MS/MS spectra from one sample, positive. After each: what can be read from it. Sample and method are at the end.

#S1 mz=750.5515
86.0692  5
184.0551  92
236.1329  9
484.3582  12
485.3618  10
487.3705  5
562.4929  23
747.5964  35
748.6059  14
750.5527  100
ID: Best ion formula, uncertain: C43H76NO9+. A better scan would help confirm this. Retention 428 s.

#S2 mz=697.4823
245.2126  10
263.2228  13 = C14H31O4+
337.2633  14
338.2715  10
460.3576  12
599.5043  100 = C39H67O4+ (loss of H3PO4)
600.5068  55
601.5084  8
694.5589  15
695.5604  9
ID: Ion C39H70O8P+, likely [M+H]+ of C39H69O8P; structure open. Class: Glycerophospholipids. Estimated probability 0.90. Retention 431 s.

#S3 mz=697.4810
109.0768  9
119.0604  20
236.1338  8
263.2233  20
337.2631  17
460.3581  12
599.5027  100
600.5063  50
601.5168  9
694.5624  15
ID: Ion C39H70O8P+, likely [M+H]+ of C39H69O8P; structure open. Retention 433 s.

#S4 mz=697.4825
95.0581  10
133.0773  10
245.2144  9
263.2221  24 = C14H31O4+
337.2641  21
460.3601  21
599.5007  100 = C39H67O4+ (loss of H3PO4)
600.5084  57 = C39H68O4+•
601.5054  8
694.5637  12
ID: Ion C39H70O8P+, likely [M+H]+ of C39H69O8P; structure open. Class: Glycerophospholipids. Estimated probability 0.89. Retention 437 s.

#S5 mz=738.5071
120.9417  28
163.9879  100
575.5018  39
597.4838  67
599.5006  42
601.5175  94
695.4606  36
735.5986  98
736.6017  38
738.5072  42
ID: Best ion formula, uncertain: C41H73NO8P+. A better scan would help confirm this. Retention 442 s.

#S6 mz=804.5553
86.0682  10
146.9602  100
599.5032  32
600.5066  13
621.4852  97
622.4898  47
745.4802  74 = C41H71NaO8P+ (loss of C3H9N)
746.4836  37
747.4867  9
804.5557  100 = C44H80NNaO8P+ precursor
ID: Tentatively the lipid PC 36:4 (C44H80NO8P, [M+Na]+). A better scan would help confirm this. Estimated probability 0.57. Retention 443 s.

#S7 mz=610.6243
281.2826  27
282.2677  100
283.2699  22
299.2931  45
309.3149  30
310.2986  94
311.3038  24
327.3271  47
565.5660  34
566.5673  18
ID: Losses from the precursor: C2H7N to 565.5660. Candidate ion formulas, none certain: C38H80N3O2+ (64% of fragment height). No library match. Retention 445 s.

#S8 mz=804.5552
86.0678  9
146.9602  96
599.5027  32
600.5046  14
621.4844  96
622.4888  45
623.4963  8
745.4807  69 = C41H71NaO8P+ (loss of C3H9N)
746.4855  40 = C41H72NaO8P+•
804.5551  100 = C44H80NNaO8P+ precursor
ID: Tentatively the lipid PC 36:4 (C44H80NO8P, [M+Na]+). A better scan would help confirm this. Estimated probability 0.52. Retention 446 s.

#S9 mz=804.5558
86.0684  9
146.9600  92
465.2365  9 = C23H39NaO6P+
599.5043  30 = C39H67O4+
600.5082  16
621.4858  97
622.4890  45
745.4803  67 = C41H71NaO8P+ (loss of C3H9N)
746.4852  34 = C41H72NaO8P+•
804.5544  100 = C44H80NNaO8P+ precursor
ID: Tentatively the lipid PC 36:4 (C44H80NO8P, [M+Na]+). A better scan would help confirm this. Estimated probability 0.51. Retention 447 s.

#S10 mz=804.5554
86.0687  11
146.9602  98
599.5035  35
600.5088  14
621.4857  97
622.4898  43
623.4948  11
745.4811  71 = C41H71NaO8P+ (loss of C3H9N)
746.4837  32
804.5555  100 = C44H80NNaO8P+ precursor
ID: Tentatively the lipid PC 36:4 (C44H80NO8P, [M+Na]+). A better scan would help confirm this. Estimated probability 0.57. Retention 449 s.

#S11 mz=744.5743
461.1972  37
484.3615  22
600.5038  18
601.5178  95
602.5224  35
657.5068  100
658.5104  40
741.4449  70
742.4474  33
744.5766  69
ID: No confident formula. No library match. Retention 453 s.

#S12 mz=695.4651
120.9420  26
337.2666  30
460.3554  26 = C29H48O4+•
575.5031  67 = C35H68NaO4+
576.5037  25
597.4845  77 = C37H66NaO4+ (loss of H3PO4)
598.4908  34
599.5032  100 = C37H68NaO4+ (loss of HO4P)
600.5051  34
695.4619  45 = C37H69NaO8P+ precursor
ID: Likely the lipid PA 34:2 (C37H69O8P, [M+Na]+). A better scan would help confirm this. Estimated probability 0.81. Retention 455 s.

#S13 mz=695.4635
120.9420  35
263.2264  27
575.4995  67 = C35H68NaO4+
576.5051  33
597.4858  100 = C37H66NaO4+ (loss of H3PO4)
598.4880  52
599.5002  86 = C37H68NaO4+ (loss of HO4P)
600.5070  26
601.5167  27
695.4655  44 = C37H69NaO8P+ precursor
ID: Likely the lipid PA 34:2 (C37H69O8P, [M+Na]+). A better scan would help confirm this. Estimated probability 0.81. Retention 456 s.

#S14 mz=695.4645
120.9425  23
460.3557  13 = C29H48O4+•
575.5011  80 = C35H68NaO4+
576.5099  45
597.4847  100 = C37H66NaO4+ (loss of H3PO4)
598.4857  47
599.4994  63 = C37H68NaO4+ (loss of HO4P)
600.5139  33
601.5207  32
695.4576  42 = C37H69NaO8P+ precursor
ID: Likely the lipid PA 34:2 (C37H69O8P, [M+Na]+). A better scan would help confirm this. Estimated probability 0.81. Retention 457 s.

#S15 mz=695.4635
120.9417  22
263.2242  15
337.2658  16
575.5022  81 = C35H68NaO4+
576.5023  36
597.4869  100 = C37H66NaO4+ (loss of H3PO4)
598.4865  55
599.5009  41 = C37H68NaO4+ (loss of HO4P)
601.5182  22
695.4606  42 = C37H69NaO8P+ precursor
ID: Likely the lipid PA 34:2 (C37H69O8P, [M+Na]+). Estimated probability 0.89. Retention 460 s.

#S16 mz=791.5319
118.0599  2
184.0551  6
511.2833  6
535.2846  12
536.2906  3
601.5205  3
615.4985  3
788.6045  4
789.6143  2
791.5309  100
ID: Best ion formula, uncertain: C45H75O11+. Another ion of the same compound would help confirm this. Retention 461 s.

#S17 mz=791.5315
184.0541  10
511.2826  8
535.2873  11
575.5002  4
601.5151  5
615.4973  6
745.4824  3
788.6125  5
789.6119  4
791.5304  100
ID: Best ion formula, uncertain: C45H75O11+. Another ion of the same compound would help confirm this. Retention 464 s.

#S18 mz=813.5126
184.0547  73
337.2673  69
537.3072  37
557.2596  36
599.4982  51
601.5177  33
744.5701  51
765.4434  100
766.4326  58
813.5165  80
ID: Best ion formula, uncertain: C45H74NaO11+. A better scan would help confirm this. Retention 465 s.

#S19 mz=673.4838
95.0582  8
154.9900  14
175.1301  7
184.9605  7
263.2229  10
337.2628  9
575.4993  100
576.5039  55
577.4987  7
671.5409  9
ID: Best ion formula, uncertain: C37H70O8P+. A better scan would help confirm this. Retention 473 s.

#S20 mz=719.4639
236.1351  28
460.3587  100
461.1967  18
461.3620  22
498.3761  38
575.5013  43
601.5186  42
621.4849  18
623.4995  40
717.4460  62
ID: Best ion formula, uncertain: C39H69NaO8P+. A better scan would help confirm this. Retention 474 s.

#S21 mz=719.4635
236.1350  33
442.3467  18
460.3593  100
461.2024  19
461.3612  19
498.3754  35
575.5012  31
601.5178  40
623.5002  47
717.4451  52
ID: Best ion formula, uncertain: C39H69NaO8P+. A better scan would help confirm this. Retention 475 s.

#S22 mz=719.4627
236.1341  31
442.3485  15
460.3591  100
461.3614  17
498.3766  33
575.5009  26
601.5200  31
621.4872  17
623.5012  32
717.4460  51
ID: Best ion formula, uncertain: C39H69NaO8P+. A better scan would help confirm this. Retention 478 s.

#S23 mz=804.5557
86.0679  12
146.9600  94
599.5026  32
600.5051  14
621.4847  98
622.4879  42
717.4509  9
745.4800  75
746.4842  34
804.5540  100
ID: Losses from the precursor: C3H9N to 745.4800. No confident formula. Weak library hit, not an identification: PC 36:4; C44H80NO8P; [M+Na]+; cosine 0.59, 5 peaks. Retention 480 s.

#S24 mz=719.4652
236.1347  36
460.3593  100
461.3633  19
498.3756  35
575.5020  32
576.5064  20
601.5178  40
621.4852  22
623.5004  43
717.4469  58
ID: Best ion formula, uncertain: C39H69NaO8P+. A better scan would help confirm this. Retention 480 s.

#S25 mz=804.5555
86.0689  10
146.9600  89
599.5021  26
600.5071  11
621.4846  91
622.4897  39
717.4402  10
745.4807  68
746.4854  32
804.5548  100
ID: Losses from the precursor: C3H9N to 745.4807. No confident formula. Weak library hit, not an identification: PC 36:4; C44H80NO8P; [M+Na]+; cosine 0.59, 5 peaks. Retention 482 s.

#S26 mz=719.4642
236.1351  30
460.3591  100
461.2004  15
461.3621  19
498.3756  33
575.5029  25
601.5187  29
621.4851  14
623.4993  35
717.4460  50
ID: Best ion formula, uncertain: C39H69NaO8P+. A better scan would help confirm this. Retention 482 s.

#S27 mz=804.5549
146.9595  98
599.5051  28 = C39H67O4+
600.5063  14 = C33H72NNaO4P+
621.4857  93
622.4886  41
717.4459  10 = C39H67NaO8P+ (loss of C5H13N)
745.4806  62 = C41H71NaO8P+ (loss of C3H9N)
746.4846  32 = C41H72NaO8P+•
765.4428  8
804.5544  100 = C44H80NNaO8P+ precursor
ID: Best ion formula, uncertain: C44H80NNaO8P+. A better scan would help confirm this. Estimated probability 0.65. Retention 483 s.

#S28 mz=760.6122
236.1351  13
480.3645  8
498.3769  47 = C28H52NO6+
499.3791  13
575.5023  17 = C37H67O4+
576.5050  9
601.5188  9 = C39H69O4+
671.5248  9 = C42H71O6+ (loss of C4H11NO)
758.5948  7
760.6108  100 = C46H82NO7+ precursor
ID: Best ion formula, uncertain: C46H82NO7+. A better scan would help confirm this. Estimated probability 0.75. Retention 484 s.

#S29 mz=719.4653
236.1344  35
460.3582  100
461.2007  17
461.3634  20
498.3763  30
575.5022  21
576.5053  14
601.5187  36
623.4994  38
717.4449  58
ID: Best ion formula, uncertain: C39H69NaO8P+. A better scan would help confirm this. Retention 484 s.

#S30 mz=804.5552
86.0685  9
146.9596  90
599.5040  26
600.5049  13
621.4843  100
622.4879  41
623.4937  12
745.4792  61 = C41H71NaO8P+ (loss of C3H9N)
746.4865  33 = C41H72NaO8P+•
804.5540  95 = C44H80NNaO8P+ precursor
ID: Tentatively the lipid PC 36:4 (C44H80NO8P, [M+Na]+). A better scan would help confirm this. Estimated probability 0.57. Retention 485 s.

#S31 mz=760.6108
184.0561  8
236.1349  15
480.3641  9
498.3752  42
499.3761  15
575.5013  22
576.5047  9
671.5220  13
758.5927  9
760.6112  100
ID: Best ion formula, uncertain: C46H82NO7+. A better scan would help confirm this. Retention 485 s.

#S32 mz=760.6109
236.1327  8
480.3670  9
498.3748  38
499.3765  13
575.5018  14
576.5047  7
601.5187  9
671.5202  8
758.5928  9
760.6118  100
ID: Best ion formula, uncertain: C46H82NO7+. A better scan would help confirm this. Retention 487 s.

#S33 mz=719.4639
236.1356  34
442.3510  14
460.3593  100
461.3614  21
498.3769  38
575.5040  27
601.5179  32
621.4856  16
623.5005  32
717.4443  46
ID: Best ion formula, uncertain: C39H69NaO8P+. A better scan would help confirm this. Retention 489 s.

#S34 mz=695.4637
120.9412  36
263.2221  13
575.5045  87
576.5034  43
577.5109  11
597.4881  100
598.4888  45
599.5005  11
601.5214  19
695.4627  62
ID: Likely the lipid PA 34:2 (C37H69O8P, [M+Na]+). Retention 490 s.

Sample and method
Organism or sample type: Fistulina hepatica
Acquired on: impact HD
Sample: extract: methanol; material: mushroom fruiting body tissue; setting: wild collected, mushroom festival, rural
Dataset: Mount Pisgah Mushrooms 2019 Samples
